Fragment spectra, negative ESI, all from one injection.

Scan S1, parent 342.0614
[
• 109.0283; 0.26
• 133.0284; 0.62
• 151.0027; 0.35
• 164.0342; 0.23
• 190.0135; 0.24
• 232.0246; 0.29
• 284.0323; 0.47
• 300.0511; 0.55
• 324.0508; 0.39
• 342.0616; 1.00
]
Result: Precursor loses H2O to 324.0508, C2H2O to 300.0511. Fragment formulas: 324.0508 C17H10NO6-, 300.0511 C15H10NO6-. Best ion formula, uncertain: C17H12NO7-. Energy setting: 27.5.

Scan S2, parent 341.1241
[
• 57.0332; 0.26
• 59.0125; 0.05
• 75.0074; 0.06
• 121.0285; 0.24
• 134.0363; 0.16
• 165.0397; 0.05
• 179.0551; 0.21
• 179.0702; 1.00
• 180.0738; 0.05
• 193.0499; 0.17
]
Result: Best ion formula, uncertain: C16H21O8-. The call may need more than this one scan. Energy setting: 27.5.

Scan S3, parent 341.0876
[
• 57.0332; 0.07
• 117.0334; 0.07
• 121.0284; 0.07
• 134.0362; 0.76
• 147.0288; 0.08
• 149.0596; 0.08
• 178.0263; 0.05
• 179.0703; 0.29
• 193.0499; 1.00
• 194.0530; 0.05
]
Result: Best ion formula, uncertain: C15H17O9-. The call may need more than this one scan. Energy setting: 27.5.

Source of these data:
Organism listed for the study: Wisteria sinensis
MS platform: Q Exactive
Dataset: Reference metabolome of Wisteria sinensis, several tissues, redundant spectra removed
